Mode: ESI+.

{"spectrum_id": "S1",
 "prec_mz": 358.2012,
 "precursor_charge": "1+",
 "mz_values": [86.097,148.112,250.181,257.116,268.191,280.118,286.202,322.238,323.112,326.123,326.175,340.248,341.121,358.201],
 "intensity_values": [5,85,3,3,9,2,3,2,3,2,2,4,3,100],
 "label": ["C5H12N+","C10H14N+","","","","","","","","","","","","C21H28NO4+ precursor"]}
Result: Tentative composition C21H28NO4+. Estimated probability 0.67. RT 5.2 min.

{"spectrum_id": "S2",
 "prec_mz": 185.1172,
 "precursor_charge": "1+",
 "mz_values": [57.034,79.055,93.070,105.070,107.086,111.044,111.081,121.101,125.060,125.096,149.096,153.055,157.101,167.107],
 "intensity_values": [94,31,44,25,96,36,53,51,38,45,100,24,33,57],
 "label": ["C3H5O+","C6H7+","C7H9+","C8H9+","C8H11+","C6H7O2+","C7H11O+","C9H13+","C7H9O2+","C8H13O+","C10H13O+","","","C10H15O2+"]}
Result: Likely formula C10H16O3 ([M+H]+, ion C10H17O3+). Estimated probability 0.80. RT 5.2 min.

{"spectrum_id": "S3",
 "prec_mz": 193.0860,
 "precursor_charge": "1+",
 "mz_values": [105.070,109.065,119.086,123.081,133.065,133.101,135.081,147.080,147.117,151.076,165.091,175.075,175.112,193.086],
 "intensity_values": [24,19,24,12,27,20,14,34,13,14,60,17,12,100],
 "label": ["C8H9+","C7H9O+","C9H11+","C8H11O+","C9H9O+","","C9H11O+","C10H11O+","","C9H11O2+","C10H13O2+","C11H11O2+","","C11H13O3+ precursor"]}
Result: Ion formula C11H13O3+; adduct and structure open. This scan alone may not settle the call. Estimated probability 0.98. RT 5.2 min.

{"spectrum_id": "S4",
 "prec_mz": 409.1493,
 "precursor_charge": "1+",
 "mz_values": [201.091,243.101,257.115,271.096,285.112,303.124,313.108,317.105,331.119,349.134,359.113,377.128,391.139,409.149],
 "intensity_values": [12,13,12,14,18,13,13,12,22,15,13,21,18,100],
 "label": ["C13H13O2+","C15H15O3+","","","","C17H19O5+","C18H17O5+","","C18H19O6+","","C19H19O7+","","","C20H25O9+ precursor"]}
Result: Likely formula C20H24O9 ([M+H]+, ion C20H25O9+). Estimated probability 0.85. RT 5.2 min.

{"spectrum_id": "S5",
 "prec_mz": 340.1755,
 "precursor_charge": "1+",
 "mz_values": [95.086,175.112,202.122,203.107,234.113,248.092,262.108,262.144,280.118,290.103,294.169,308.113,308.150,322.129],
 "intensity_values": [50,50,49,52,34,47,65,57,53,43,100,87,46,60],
 "label": ["C7H11+","C12H15O+","C13H16NO+","C13H15O2+","C13H16NO3+","","C14H16NO4+","C15H20NO3+","C14H18NO5+","","","","C16H22NO5+",""]}
Result: Ion formula C17H26NO6+; adduct and structure open. Estimated probability 0.94. RT 5.3 min.

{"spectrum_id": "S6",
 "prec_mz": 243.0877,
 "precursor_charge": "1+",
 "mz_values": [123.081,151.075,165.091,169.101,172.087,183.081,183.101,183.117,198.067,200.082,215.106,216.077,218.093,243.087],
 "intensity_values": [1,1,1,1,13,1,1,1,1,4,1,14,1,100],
 "label": ["","","","","C10H10N3+","","","","C11H8N3O+","C11H10N3O+","","C11H10N3O2+","","C12H11N4O2+ precursor"]}
Result: [M+H]+ of C12H10N4O2; probably lumichrome, Cc1cc2nc3[nH]c(=O)[nH]c(=O)c3nc2cc1C or a near isomer. Estimated probability 0.86. RT 5.3 min.

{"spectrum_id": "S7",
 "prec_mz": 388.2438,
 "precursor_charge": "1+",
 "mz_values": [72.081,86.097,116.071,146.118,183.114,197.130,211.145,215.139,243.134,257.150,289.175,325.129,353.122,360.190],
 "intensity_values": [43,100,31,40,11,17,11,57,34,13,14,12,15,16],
 "label": ["C4H10N+","C5H12N+","C5H10NO2+","C7H16NO2+","C9H15N2O2+","C10H17N2O2+","C11H19N2O2+","C10H19N2O3+","C11H19N2O4+","C12H21N2O4+","","","",""]}
Result: Tentative composition C18H34N3O6+. Estimated probability 0.83. RT 5.3 min.

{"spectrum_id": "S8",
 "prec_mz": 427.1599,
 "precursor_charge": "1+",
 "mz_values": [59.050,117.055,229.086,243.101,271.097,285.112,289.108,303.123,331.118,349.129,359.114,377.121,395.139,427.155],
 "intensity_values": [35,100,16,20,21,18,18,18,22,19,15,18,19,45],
 "label": ["C3H7O+","C5H9O3+","C14H13O3+","","","C17H17O4+","C16H17O5+","C17H19O5+","C18H19O6+","C18H21O7+","C19H19O7+","","",""]}
Result: Tentative composition C20H27O10+. Estimated probability 0.65. RT 5.3 min.

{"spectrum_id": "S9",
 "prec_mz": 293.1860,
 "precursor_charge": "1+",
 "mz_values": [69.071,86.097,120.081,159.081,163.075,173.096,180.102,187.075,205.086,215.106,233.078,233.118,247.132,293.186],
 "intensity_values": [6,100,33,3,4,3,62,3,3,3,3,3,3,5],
 "label": ["C5H9+","C5H12N+","C8H10N+","","","","C10H14NO2+","","","","","","","C16H25N2O3+ precursor"]}
Result: [M+H]+ of C16H24N2O3; a weak lead is COC(=O)C(Cc1ccccc1)NC(=O)C(N)CC(C)C or something close to it. Estimated probability 0.52. RT 5.3 min.
Candidates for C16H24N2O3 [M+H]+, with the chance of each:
- COC(=O)C(Cc1ccccc1)NC(=O)C(N)CC(C)C: 0.39
- something else: 0.61

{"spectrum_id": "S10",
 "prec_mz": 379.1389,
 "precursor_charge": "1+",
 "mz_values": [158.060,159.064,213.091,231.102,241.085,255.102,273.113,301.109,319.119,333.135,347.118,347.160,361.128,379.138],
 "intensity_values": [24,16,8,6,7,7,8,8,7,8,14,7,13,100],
 "label": ["","","C14H13O2+","C14H15O3+","","C16H15O3+","C16H17O4+","","C17H19O6+","C18H21O6+","","","C19H21O7+","C19H23O8+ precursor"]}
Result: Ion formula C19H23O8+; adduct and structure open. This scan alone may not settle the call. Estimated probability 0.98. RT 5.3 min.

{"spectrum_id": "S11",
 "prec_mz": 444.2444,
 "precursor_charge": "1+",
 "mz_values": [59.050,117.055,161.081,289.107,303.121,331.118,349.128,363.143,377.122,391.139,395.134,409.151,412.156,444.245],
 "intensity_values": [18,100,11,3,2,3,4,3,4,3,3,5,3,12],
 "label": ["C3H7O+","C5H9O3+","C7H13O4+","","","","","","","","","","","C18H38NO11+ precursor"]}
Result: [M+NH4]+ of C18H34O11; a weak lead is COC(=O)COCCOCCOCCOCCOCCOCCOCC(=O)OC or something close to it. Estimated probability 0.51. RT 5.3 min.
Candidates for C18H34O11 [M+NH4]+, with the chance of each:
- COC(=O)COCCOCCOCCOCCOCCOCCOCC(=O)OC: 0.34
- O=C(O)CCOCCOCCOCCOCCOCCOCCOCCC(=O)O: 0.04
- something else: 0.62

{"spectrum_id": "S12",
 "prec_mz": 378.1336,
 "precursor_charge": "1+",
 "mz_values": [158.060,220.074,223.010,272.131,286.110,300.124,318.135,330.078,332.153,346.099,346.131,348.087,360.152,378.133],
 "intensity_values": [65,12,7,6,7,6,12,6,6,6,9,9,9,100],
 "label": ["C10H8NO+","C12H12O4+•","","","","","","","","","","C20H14NO5+","","C22H20NO5+ precursor"]}
Result: Likely formula C22H19NO5 ([M+H]+, ion C22H20NO5+). This scan alone may not settle the call. Estimated probability 0.75. RT 5.3 min.

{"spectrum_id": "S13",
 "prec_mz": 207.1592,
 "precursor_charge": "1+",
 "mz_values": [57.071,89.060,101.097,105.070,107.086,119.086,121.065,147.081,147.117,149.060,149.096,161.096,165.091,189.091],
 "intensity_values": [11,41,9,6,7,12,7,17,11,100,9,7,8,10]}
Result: Ion formula C10H23O4+; adduct and structure open. This scan alone may not settle the call. Some main peaks are unassigned, so the spectrum may be mixed. RT 5.3 min.

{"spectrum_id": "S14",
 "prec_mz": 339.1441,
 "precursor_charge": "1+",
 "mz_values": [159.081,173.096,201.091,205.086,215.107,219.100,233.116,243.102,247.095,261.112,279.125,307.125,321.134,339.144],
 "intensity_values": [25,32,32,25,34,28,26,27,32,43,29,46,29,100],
 "label": ["C11H11O+","C12H13O+","C13H13O2+","C12H13O3+","C14H15O2+","","","C15H15O3+","","C15H17O4+","","","C17H21O6+","C17H23O7+ precursor"]}
Result: Likely formula C17H22O7 ([M+H]+, ion C17H23O7+). Estimated probability 0.84. RT 5.4 min.

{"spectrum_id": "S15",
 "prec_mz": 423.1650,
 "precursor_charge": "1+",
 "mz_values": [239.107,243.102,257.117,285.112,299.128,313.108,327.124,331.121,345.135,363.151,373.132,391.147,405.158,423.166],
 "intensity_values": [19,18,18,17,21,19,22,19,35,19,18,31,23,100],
 "label": ["C16H15O2+","C15H15O3+","C16H17O3+","C17H17O4+","C18H19O4+","C18H17O5+","C19H19O5+","","C19H21O6+","","","","","C21H27O9+ precursor"]}
Result: Likely formula C21H26O9 ([M+H]+, ion C21H27O9+). This scan alone may not settle the call. Estimated probability 0.78. RT 5.4 min.

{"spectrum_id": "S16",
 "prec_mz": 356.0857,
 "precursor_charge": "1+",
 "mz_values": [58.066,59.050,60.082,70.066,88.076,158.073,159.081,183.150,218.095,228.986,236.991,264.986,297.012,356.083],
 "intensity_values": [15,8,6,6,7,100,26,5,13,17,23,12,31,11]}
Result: Mass differences fit C3H9N to 297.012. Fragments with one fitting formula: 88.076 C4H10NO+. Ranked ion formulas (unconfirmed): C11H19ClN3O8+ 0.09. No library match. RT 5.4 min.

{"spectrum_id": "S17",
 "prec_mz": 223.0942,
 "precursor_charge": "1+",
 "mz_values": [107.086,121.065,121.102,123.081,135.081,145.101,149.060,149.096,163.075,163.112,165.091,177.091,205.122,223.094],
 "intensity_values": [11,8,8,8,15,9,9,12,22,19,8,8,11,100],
 "label": ["C8H11+","C8H9O+","C9H13+","C8H11O+","C9H11O+","","C9H9O2+","C10H13O+","C10H11O2+","","C10H13O2+","","","C10H16NaO4+ precursor"]}
Result: Likely formula C10H16O4 ([M+Na]+, ion C10H16NaO4+). Estimated probability 0.86. RT 5.5 min.
Candidates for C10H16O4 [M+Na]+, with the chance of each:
- Camphoric acid, CC1(C(=O)O)CCC(C(=O)O)C1(C)C: 0.10
- something else: 0.90

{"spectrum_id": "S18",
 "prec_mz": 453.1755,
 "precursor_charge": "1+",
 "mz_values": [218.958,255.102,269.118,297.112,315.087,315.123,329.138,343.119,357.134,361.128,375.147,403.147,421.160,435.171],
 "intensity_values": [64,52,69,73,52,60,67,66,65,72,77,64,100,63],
 "label": ["","C16H15O3+","C17H17O3+","","","C18H19O5+","C19H21O5+","C19H19O6+","C20H21O6+","","","","",""]}
Result: Tentative composition C22H29O10+. Estimated probability 0.63. RT 5.5 min.

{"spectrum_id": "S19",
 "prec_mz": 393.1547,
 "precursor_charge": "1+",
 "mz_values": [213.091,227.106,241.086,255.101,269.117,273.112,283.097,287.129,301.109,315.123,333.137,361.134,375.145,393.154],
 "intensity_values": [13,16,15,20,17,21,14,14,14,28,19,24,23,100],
 "label": ["C14H13O2+","","C15H13O3+","","C17H17O3+","C16H17O4+","C17H15O4+","C17H19O4+","","C18H19O5+","","","C20H23O7+","C20H25O8+ precursor"]}
Result: Likely formula C20H24O8 ([M+H]+, ion C20H25O8+). Estimated probability 0.85. RT 5.5 min.

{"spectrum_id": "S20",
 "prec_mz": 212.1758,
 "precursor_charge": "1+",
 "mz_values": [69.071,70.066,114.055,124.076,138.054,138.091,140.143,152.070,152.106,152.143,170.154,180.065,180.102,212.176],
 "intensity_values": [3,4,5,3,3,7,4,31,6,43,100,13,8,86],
 "label": ["","","","","","C8H12NO+","","","C9H14NO+","C10H18N+","C10H20NO+","","","C11H22N3O+ precursor"]}
Result: Likely formula C11H21N3O ([M+H]+, ion C11H22N3O+). Estimated probability 0.77. RT 5.5 min.

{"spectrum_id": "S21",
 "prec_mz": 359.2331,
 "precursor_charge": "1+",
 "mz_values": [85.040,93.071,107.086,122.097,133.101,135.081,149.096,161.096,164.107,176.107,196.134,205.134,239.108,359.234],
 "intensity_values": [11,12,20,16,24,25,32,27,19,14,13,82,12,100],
 "label": ["C3H5N2O+","C7H9+","C8H11+","C8H12N+","C10H13+","C9H11O+","C10H13O+","C11H13O+","C10H14NO+","C11H14NO+","C11H18NO2+","C12H17N2O+","","C21H31N2O3+ precursor"]}
Result: Likely formula C21H30N2O3 ([M+H]+, ion C21H31N2O3+). This scan alone may not settle the call. Estimated probability 0.76. RT 5.5 min.

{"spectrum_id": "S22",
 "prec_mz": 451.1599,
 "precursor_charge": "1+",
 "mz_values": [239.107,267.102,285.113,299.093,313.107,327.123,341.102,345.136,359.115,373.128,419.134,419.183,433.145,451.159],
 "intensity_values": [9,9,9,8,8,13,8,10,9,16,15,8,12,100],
 "label": ["C16H15O2+","C17H15O3+","C17H17O4+","C17H15O5+","","C19H19O5+","C19H17O6+","","C19H19O7+","","C21H23O9+","","","C22H27O10+ precursor"]}
Result: Likely formula C22H26O10 ([M+H]+, ion C22H27O10+). Estimated probability 0.84. RT 5.5 min.

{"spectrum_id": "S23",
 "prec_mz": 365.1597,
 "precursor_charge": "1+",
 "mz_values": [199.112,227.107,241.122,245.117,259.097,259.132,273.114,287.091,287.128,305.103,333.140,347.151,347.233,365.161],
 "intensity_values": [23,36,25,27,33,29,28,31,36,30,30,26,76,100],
 "label": ["C14H15O+","C15H15O2+","","C15H17O3+","C15H15O4+","","C16H17O4+","C16H15O5+","C17H19O4+","C16H17O6+","","C19H23O6+","","C19H25O7+ precursor"]}
Result: Likely formula C19H24O7 ([M+H]+, ion C19H25O7+). Estimated probability 0.95. RT 5.6 min.

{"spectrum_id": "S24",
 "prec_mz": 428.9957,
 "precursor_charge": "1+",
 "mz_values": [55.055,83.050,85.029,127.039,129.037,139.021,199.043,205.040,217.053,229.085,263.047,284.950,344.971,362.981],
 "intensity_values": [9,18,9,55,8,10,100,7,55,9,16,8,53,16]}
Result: Fragments with one fitting formula: 127.039 C6H7O3+, 85.029 C4H5O2+, 83.050 C5H7O+. No formula scored well. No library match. RT 5.6 min.

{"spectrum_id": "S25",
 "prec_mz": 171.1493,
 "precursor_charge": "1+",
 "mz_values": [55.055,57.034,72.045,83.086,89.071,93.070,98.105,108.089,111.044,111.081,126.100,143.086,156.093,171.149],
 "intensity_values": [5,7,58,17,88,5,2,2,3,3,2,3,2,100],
 "label": ["C4H7+","C3H5O+","C3H6NO+","C6H11+","C3H9N2O+","C7H9+","","","","","","","","C9H19N2O+ precursor"]}
Result: [M+H]+ of C9H18N2O; a weak lead is 3-Cyclohexyl-1,1-dimethylurea, CN(C)C(=O)NC1CCCCC1 or something close to it. Estimated probability 0.56. RT 5.6 min.
Candidates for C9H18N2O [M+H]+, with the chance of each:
- 3-Cyclohexyl-1,1-dimethylurea, CN(C)C(=O)NC1CCCCC1: 0.32
- something else: 0.68

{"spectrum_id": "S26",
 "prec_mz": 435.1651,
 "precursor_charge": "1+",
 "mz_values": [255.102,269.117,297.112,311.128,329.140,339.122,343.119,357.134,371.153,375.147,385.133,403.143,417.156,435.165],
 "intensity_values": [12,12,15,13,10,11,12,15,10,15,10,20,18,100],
 "label": ["C16H15O3+","C17H17O3+","","C19H19O4+","C19H21O5+","","C19H19O6+","C20H21O6+","","","","","C22H25O8+","C22H27O9+ precursor"]}
Result: Likely formula C22H26O9 ([M+H]+, ion C22H27O9+). Estimated probability 0.80. RT 5.6 min.

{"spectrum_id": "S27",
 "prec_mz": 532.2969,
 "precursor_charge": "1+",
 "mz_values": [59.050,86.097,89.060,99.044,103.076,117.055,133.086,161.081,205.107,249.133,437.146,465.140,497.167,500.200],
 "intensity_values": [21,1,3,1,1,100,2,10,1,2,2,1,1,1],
 "label": ["C3H7O+","","","","","C5H9O3+","","C7H13O4+","","","","","",""]}
Result: [M+NH4]+ of C22H42O13, probably COC(=O)COCCOCCOCCOCCOCCOCCOCCOCCOCC(=O)OC. Estimated probability 0.74. RT 5.7 min.
Candidates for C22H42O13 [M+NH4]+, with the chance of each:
- COC(=O)COCCOCCOCCOCCOCCOCCOCCOCCOCC(=O)OC: 0.74
- O=C(O)CCOCCOCCOCCOCCOCCOCCOCCOCCOCCC(=O)O: 0.03
- something else: 0.23

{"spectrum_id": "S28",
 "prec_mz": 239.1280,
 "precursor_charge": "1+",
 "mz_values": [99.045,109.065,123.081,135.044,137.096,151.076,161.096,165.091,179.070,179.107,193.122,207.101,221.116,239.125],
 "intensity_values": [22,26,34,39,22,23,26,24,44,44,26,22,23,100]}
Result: Mass differences fit CH2O2 to 193.122, C2H4O2 to 179.107. Fragments with one fitting formula: 161.096 C11H13O+, 137.096 C9H13O+, 123.081 C8H11O+, 109.065 C7H9O+, 99.045 C5H7O2+. No formula scored well. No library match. RT 5.7 min.

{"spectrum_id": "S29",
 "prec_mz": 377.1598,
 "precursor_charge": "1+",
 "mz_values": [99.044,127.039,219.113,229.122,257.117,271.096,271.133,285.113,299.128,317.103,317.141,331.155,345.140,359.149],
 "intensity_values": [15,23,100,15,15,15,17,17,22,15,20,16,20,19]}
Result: Mass differences fit H2O to 359.149, CH2O2 to 331.155. Fragments with one fitting formula: 127.039 C6H7O3+, 99.044 C5H7O2+. No formula scored well. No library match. RT 5.7 min.

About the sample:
Source given for the study: environmental samples
Study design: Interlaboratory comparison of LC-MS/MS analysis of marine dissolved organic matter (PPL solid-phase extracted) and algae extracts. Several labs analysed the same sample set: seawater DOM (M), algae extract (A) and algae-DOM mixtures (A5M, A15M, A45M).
Sample metadata: extract: PPL solid-phase extraction; material: algae extract 45% in marine DOM; method: laboratory 7
Project: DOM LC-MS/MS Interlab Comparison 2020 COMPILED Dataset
